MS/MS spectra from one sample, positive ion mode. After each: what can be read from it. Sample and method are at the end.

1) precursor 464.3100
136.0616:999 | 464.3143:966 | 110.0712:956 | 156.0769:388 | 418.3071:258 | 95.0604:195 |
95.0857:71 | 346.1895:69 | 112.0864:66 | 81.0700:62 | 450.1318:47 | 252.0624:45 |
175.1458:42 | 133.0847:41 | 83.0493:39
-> Small ions: 156.0769 C6H10N3O2+, 136.0616 C5H6N5+, 112.0864 C5H10N3+, 110.0712 C5H8N3+, 95.0857 C7H11+, 95.0604 C5H7N2+, 81.0700 C6H9+. Commonly read as 136.0616 (protonated adenine), 110.0712 (histidine immonium), though other structures fit. tR 261 s.

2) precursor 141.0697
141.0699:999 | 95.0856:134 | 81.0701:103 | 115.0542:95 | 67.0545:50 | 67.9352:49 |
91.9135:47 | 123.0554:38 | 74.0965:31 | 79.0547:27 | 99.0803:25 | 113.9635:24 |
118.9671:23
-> The ion is C11H9+. tR 263 s.

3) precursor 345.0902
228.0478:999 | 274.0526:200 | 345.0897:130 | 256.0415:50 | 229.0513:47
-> Ranked ion formulas (unconfirmed): C17H17N2O4S+ (87% of fragment height). The first would be C17H16N2O4S as [M+H]+. Assuming C17H17N2O4S+: fragments: 274.0526 C14H12NO3S+, 256.0415 C14H10NO2S+, 228.0478 C13H10NOS+. tR 266 s.

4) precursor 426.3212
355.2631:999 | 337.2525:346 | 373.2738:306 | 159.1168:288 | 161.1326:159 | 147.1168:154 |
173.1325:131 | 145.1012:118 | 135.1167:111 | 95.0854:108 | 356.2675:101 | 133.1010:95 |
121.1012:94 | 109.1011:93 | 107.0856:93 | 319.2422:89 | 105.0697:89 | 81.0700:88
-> Likely Muricholic acid, CC(CCC(=O)O)C1CCC2C3C(O)C(O)C4CC(O)CCC4(C)C3CCC12C (C24H40O5, [M+NH4]+). Class: Steroids and steroid derivatives. tR 270 s.
Ranked candidates for C24H40O5 [M+NH4]+: Muricholic acid, CC(CCC(=O)O)C1CCC2C3C(O)C(O)C4CC(O)CCC4(C)C3CCC12C (0.73); CC(CCC(=O)O)C1CCC2C3C(O)CC4CC(O)CCC4(C)C3C(O)CC12C (0.05); not listed (0.22)
Peak formulas, by exact mass: m/z 373.2738 C24H37O3+ loss of 2 H2O + NH3; m/z 355.2631 C24H35O2+ loss of H9NO3; m/z 337.2525 C24H33O+ loss of H11NO4; m/z 173.1325 C13H17+; m/z 161.1326 C12H17+; m/z 159.1168 C12H15+; m/z 147.1168 C11H15+; m/z 145.1012 C11H13+; m/z 135.1167 C10H15+; m/z 133.1010 C10H13+; m/z 121.1012 C9H13+; m/z 109.1011 C8H13+; m/z 107.0856 C8H11+; m/z 105.0697 C8H9+; m/z 95.0854 C7H11+; m/z 81.0700 C6H9+

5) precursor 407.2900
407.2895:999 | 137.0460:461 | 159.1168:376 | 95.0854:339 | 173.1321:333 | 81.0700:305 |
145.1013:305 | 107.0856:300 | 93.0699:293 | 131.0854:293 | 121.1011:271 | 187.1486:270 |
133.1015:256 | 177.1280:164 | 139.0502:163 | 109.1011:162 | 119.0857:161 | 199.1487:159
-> Small ions: 173.1321 C13H17+, 159.1168 C12H15+, 145.1013 C11H13+, 139.0502 C6H7N2O2+, 137.0460 C5H5N4O+, 133.1015 C10H13+, 131.0854 C10H11+, 121.1011 C9H13+, 119.0857 C9H11+, 109.1011 C8H13+, 107.0856 C8H11+, 95.0854 C7H11+, 93.0699 C7H9+, 81.0700 C6H9+. tR 272 s.

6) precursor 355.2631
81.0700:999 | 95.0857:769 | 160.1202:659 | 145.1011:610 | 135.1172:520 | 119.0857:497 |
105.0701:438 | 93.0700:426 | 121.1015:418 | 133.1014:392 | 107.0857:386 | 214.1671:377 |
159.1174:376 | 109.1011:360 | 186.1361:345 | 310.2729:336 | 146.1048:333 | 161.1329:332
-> Small ions: 161.1329 C12H17+, 159.1174 C12H15+, 145.1011 C11H13+, 135.1172 C10H15+, 133.1014 C10H13+, 121.1015 C9H13+, 119.0857 C9H11+, 109.1011 C8H13+, 107.0857 C8H11+, 105.0701 C8H9+, 95.0857 C7H11+, 93.0700 C7H9+, 81.0700 C6H9+. tR 273 s.

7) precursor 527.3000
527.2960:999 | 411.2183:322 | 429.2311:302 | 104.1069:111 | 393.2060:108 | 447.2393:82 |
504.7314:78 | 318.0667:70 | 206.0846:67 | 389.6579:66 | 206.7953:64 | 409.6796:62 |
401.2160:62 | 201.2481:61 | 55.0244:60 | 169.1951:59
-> Small ions: 169.1951 C12H25+, 104.1069 C5H14NO+. Commonly read as 104.1069 (choline), though other structures fit. tR 274 s.

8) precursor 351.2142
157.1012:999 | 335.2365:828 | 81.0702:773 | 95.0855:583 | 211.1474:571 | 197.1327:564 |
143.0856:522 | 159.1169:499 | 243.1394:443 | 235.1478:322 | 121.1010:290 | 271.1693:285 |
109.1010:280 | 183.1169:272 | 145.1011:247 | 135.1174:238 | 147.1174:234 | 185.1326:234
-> Best ion formula, uncertain: C20H31O5+. tR 274 s.
Peak formulas, by exact mass: m/z 271.1693 C18H23O2+ loss of C2H8O3; m/z 235.1478 C18H19+; m/z 185.1326 C14H17+; m/z 183.1169 C14H15+; m/z 159.1169 C12H15+; m/z 157.1012 C12H13+; m/z 147.1174 C11H15+; m/z 145.1011 C11H13+; m/z 143.0856 C11H11+; m/z 135.1174 C10H15+; m/z 121.1010 C9H13+; m/z 109.1010 C8H13+; m/z 95.0855 C7H11+; m/z 81.0702 C6H9+

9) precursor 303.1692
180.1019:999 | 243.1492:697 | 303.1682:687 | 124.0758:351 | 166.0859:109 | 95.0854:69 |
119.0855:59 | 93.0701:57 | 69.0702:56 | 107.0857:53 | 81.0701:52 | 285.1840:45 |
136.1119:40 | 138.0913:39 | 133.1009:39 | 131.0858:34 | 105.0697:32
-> Mass differences fit C2H4O2 to 243.1492. Ranked ion formulas (unconfirmed): C17H23N2O3+ (96% of fragment height). The first would be C17H22N2O3 as [M+H]+. Assuming C17H23N2O3+: fragment formulas: 243.1492 C15H19N2O+, 180.1019 C10H14NO2+, 166.0859 C9H12NO2+, 124.0758 C7H10NO+, 119.0855 C9H11+, 107.0857 C8H11+, 95.0854 C7H11+, 93.0701 C7H9+, 81.0701 C6H9+, 69.0702 C5H9+. tR 276 s.

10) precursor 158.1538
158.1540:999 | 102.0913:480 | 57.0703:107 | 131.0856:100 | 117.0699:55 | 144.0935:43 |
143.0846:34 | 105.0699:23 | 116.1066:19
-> Likely formula C9H19NO ([M+H]+, ion C9H20NO+). A better scan would help confirm this. tR 278 s.
Peak formulas, by exact mass: m/z 158.1540 precursor; m/z 102.0913 C5H12NO+ loss of C4H8; m/z 57.0703 C4H9+

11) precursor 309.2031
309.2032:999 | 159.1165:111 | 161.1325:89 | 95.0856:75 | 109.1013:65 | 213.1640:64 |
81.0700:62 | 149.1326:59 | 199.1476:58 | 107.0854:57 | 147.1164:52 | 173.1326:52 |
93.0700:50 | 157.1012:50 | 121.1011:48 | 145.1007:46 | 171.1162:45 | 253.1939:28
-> Best ion formula, uncertain: C16H30NaO4+. tR 281 s.
Peak formulas, by exact mass: m/z 309.2032 precursor; m/z 213.1640 C16H21+ loss of H9NaO4; m/z 199.1476 C15H19+; m/z 173.1326 C13H17+; m/z 171.1162 C13H15+; m/z 161.1325 C12H17+; m/z 159.1165 C12H15+; m/z 157.1012 C12H13+; m/z 149.1326 C11H17+; m/z 147.1164 C11H15+; m/z 145.1007 C11H13+; m/z 121.1011 C9H13+; m/z 109.1013 C8H13+; m/z 107.0854 C8H11+; m/z 95.0856 C7H11+; m/z 93.0700 C7H9+; m/z 81.0700 C6H9+

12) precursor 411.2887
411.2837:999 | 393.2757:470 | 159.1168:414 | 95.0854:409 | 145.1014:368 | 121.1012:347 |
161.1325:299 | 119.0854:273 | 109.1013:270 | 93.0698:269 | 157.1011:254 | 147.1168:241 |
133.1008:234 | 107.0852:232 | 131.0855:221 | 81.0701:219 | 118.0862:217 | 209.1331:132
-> Small ions: 161.1325 C12H17+, 159.1168 C12H15+, 157.1011 C12H13+, 147.1168 C11H15+, 145.1014 C11H13+, 133.1008 C10H13+, 131.0855 C10H11+, 121.1012 C9H13+, 119.0854 C9H11+, 118.0862 C5H12NO2+, 109.1013 C8H13+, 107.0852 C8H11+, 95.0854 C7H11+, 93.0698 C7H9+, 81.0701 C6H9+. tR 281 s.

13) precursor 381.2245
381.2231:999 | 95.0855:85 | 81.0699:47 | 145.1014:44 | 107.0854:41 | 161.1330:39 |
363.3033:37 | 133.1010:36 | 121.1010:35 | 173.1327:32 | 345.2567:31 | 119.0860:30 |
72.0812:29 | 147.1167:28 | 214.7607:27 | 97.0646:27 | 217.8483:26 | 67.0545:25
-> Small ions: 173.1327 C13H17+, 161.1330 C12H17+, 147.1167 C11H15+, 145.1014 C11H13+, 133.1010 C10H13+, 121.1010 C9H13+, 119.0860 C9H11+, 107.0854 C8H11+, 97.0646 C6H9O+, 95.0855 C7H11+, 81.0699 C6H9+, 72.0812 C4H10N+, 67.0545 C5H7+. tR 283 s.

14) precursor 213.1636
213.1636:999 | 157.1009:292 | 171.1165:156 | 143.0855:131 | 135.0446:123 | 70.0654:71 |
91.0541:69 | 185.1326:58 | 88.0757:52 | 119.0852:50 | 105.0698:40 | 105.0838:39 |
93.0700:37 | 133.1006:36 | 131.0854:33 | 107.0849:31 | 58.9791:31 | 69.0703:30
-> Mass differences fit C2H4 to 185.1326, C3H6 to 171.1165, C4H8 to 157.1009. Small ions: 171.1165 C13H15+, 157.1009 C12H13+, 143.0855 C11H11+, 133.1006 C10H13+, 131.0854 C10H11+, 119.0852 C9H11+, 107.0849 C8H11+, 105.0698 C8H9+, 93.0700 C7H9+, 91.0541 C7H7+, 69.0703 C5H9+. Commonly read as 91.0541 (benzyl or tropylium), though other structures fit. tR 284 s.

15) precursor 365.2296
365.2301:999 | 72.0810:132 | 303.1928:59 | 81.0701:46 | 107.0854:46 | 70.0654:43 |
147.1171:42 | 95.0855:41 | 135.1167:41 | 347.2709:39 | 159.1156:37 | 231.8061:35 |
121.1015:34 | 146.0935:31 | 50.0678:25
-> Small ions: 147.1171 C11H15+, 135.1167 C10H15+, 121.1015 C9H13+, 107.0854 C8H11+, 95.0855 C7H11+, 81.0701 C6H9+, 72.0810 C4H10N+, 70.0654 C4H8N+. Commonly read as 70.0654 (proline immonium), though other structures fit. tR 284 s.

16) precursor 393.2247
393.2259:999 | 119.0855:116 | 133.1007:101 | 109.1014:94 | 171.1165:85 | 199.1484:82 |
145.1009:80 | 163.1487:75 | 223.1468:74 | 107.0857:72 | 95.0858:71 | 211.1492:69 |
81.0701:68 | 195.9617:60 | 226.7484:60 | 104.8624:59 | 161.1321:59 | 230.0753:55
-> Best ion formula, uncertain: C20H34NaO6+. A better scan would help confirm this. tR 286 s.
Peak formulas, by exact mass: m/z 393.2259 precursor; m/z 199.1484 C15H19+; m/z 171.1165 C13H15+; m/z 163.1487 C12H19+; m/z 161.1321 C12H17+; m/z 145.1009 C11H13+; m/z 133.1007 C10H13+; m/z 119.0855 C9H11+; m/z 109.1014 C8H13+; m/z 107.0857 C8H11+; m/z 95.0858 C7H11+; m/z 81.0701 C6H9+

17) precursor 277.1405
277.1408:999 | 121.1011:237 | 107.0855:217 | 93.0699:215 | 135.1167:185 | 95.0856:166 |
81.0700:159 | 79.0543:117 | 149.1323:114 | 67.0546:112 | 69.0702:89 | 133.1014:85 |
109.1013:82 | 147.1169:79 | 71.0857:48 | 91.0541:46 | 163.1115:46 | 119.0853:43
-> Likely formula C14H22O4 ([M+Na]+, ion C14H22NaO4+). tR 288 s.
Peak formulas, by exact mass: m/z 277.1408 precursor; m/z 163.1115 C11H15O+; m/z 149.1323 C11H17+; m/z 147.1169 C11H15+; m/z 135.1167 C10H15+; m/z 133.1014 C10H13+; m/z 121.1011 C9H13+; m/z 119.0853 C9H11+; m/z 109.1013 C8H13+; m/z 107.0855 C8H11+; m/z 95.0856 C7H11+; m/z 93.0699 C7H9+; m/z 91.0541 C7H7+; m/z 81.0700 C6H9+; m/z 79.0543 C6H7+; m/z 71.0857 C5H11+; m/z 69.0702 C5H9+; m/z 67.0546 C5H7+

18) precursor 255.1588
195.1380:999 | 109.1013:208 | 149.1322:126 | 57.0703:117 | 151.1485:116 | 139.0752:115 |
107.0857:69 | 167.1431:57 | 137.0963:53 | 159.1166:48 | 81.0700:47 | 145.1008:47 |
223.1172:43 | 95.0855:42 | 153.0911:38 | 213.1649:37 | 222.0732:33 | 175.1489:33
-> Likely formula C14H22O4 ([M+H]+, ion C14H23O4+). tR 288 s.
Peak formulas, by exact mass: m/z 195.1380 C12H19O2+ loss of C2H4O2; m/z 167.1431 C11H19O+ loss of C3H4O3; m/z 159.1166 C12H15+ loss of C2H8O4; m/z 151.1485 C11H19+; m/z 149.1322 C11H17+; m/z 145.1008 C11H13+; m/z 139.0752 C8H11O2+; m/z 137.0963 C9H13O+; m/z 109.1013 C8H13+; m/z 107.0857 C8H11+; m/z 95.0855 C7H11+; m/z 81.0700 C6H9+; m/z 57.0703 C4H9+

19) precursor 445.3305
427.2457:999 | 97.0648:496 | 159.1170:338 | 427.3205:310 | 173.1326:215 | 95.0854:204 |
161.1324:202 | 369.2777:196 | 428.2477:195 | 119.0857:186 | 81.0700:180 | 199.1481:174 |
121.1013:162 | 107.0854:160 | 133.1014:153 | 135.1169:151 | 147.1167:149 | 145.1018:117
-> Likely formula C28H44O4 ([M+H]+, ion C28H45O4+). tR 289 s.
Peak formulas, by exact mass: m/z 427.3205 C28H43O3+ loss of H2O; m/z 369.2777 C25H37O2+ loss of C3H8O2; m/z 199.1481 C15H19+; m/z 173.1326 C13H17+; m/z 161.1324 C12H17+; m/z 159.1170 C12H15+; m/z 147.1167 C11H15+; m/z 145.1018 C11H13+; m/z 135.1169 C10H15+; m/z 133.1014 C10H13+; m/z 121.1013 C9H13+; m/z 119.0857 C9H11+; m/z 107.0854 C8H11+; m/z 97.0648 C6H9O+; m/z 95.0854 C7H11+; m/z 81.0700 C6H9+

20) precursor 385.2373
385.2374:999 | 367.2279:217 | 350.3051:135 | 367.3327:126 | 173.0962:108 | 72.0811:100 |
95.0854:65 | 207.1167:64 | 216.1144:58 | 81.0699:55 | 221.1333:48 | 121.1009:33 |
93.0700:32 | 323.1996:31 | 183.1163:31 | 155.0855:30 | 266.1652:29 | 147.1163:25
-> The ion is C24H33O4+. A better scan would help confirm this. tR 291 s.
Peak formulas, by exact mass: m/z 385.2374 precursor; m/z 367.2279 C24H31O3+ loss of H2O; m/z 323.1996 C22H27O2+ loss of C2H6O2; m/z 221.1333 C17H17+; m/z 216.1144 C14H16O2+•; m/z 207.1167 C16H15+; m/z 183.1163 C14H15+; m/z 173.0962 C12H13O+; m/z 155.0855 C12H11+; m/z 147.1163 C11H15+; m/z 121.1009 C9H13+; m/z 95.0854 C7H11+; m/z 93.0700 C7H9+; m/z 81.0699 C6H9+

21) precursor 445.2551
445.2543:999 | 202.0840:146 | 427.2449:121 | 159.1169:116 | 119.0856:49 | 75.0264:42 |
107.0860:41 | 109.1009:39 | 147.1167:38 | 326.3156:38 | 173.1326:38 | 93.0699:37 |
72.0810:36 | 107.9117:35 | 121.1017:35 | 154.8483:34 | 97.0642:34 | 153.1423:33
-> Best ion formula, uncertain: C24H38NaO6+. tR 292 s.
Peak formulas, by exact mass: m/z 445.2543 precursor; m/z 427.2449 C24H36NaO5+ loss of H2O; m/z 173.1326 C13H17+; m/z 159.1169 C12H15+; m/z 147.1167 C11H15+; m/z 121.1017 C9H13+; m/z 119.0856 C9H11+; m/z 109.1009 C8H13+; m/z 107.0860 C8H11+; m/z 97.0642 C6H9O+; m/z 93.0699 C7H9+

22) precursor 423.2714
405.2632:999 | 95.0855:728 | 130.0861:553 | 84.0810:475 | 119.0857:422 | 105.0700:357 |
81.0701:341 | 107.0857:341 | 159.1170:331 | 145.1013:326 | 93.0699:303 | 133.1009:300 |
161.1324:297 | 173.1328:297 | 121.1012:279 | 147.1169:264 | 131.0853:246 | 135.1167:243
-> Small ions: 173.1328 C13H17+, 161.1324 C12H17+, 159.1170 C12H15+, 147.1169 C11H15+, 145.1013 C11H13+, 135.1167 C10H15+, 133.1009 C10H13+, 131.0853 C10H11+, 130.0861 C6H12NO2+, 121.1012 C9H13+, 119.0857 C9H11+, 107.0857 C8H11+, 105.0700 C8H9+, 95.0855 C7H11+, 93.0699 C7H9+, 84.0810 C5H10N+, 81.0701 C6H9+. Commonly read as 84.0810 (lysine or pipecolate immonium), though other structures fit. tR 292 s.

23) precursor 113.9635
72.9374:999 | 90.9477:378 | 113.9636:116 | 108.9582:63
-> Reads as iron adduct ion (FeC2H4NO+). tR 295 s.

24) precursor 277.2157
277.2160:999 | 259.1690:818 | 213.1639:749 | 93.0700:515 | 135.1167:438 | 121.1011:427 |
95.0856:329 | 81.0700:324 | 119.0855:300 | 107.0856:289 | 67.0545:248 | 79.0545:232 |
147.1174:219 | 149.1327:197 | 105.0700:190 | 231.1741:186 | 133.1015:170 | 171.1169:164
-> The ion is C18H29O2+. tR 300 s.
Peak formulas, by exact mass: m/z 277.2160 precursor; m/z 231.1741 C16H23O+ loss of C2H6O; m/z 213.1639 C16H21+ loss of C2H8O2; m/z 149.1327 C11H17+; m/z 147.1174 C11H15+; m/z 135.1167 C10H15+; m/z 133.1015 C10H13+; m/z 121.1011 C9H13+; m/z 119.0855 C9H11+; m/z 107.0856 C8H11+; m/z 105.0700 C8H9+; m/z 95.0856 C7H11+; m/z 93.0700 C7H9+; m/z 81.0700 C6H9+; m/z 79.0545 C6H7+; m/z 67.0545 C5H7+

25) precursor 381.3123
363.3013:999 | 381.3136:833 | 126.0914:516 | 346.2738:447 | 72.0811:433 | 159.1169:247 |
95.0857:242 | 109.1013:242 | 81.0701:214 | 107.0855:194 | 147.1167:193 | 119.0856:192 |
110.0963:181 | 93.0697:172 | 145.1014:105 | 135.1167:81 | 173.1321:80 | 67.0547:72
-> Mass differences fit H2O to 363.3013. Ranked ion formulas (unconfirmed): C22H41N2O3+ (97% of fragment height). The first would be C22H40N2O3 as [M+H]+. Assuming C22H41N2O3+: fragment formulas: 363.3013 C22H39N2O2+, 346.2738 C22H36NO2+, 173.1321 C13H17+, 159.1169 C12H15+, 147.1167 C11H15+, 145.1014 C11H13+, 135.1167 C10H15+, 126.0914 C7H12NO+, 119.0856 C9H11+, 110.0963 C7H12N+, 109.1013 C8H13+, 107.0855 C8H11+, 95.0857 C7H11+, 93.0697 C7H9+, 81.0701 C6H9+, 72.0811 C4H10N+, 67.0547 C5H7+. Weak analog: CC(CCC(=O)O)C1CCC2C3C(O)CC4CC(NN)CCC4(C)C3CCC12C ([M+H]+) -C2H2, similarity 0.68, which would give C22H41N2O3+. tR 301 s.

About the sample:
Species: Mus musculus
MS platform: Q Exactive
This injection: social defeat: SHC; time: day 48; method: C18 reverse phase, positive mode, Q Exactive; strain: C57BL/6N; material: feces; treatment: heat-killed Mycobacterium vaccae immunization (vs vehicle); latitude and longitude as deposited: 40.10 N, 107.25 W; setting: normal light:dark cycle
Data set: ONR Primary - Stool
Accession: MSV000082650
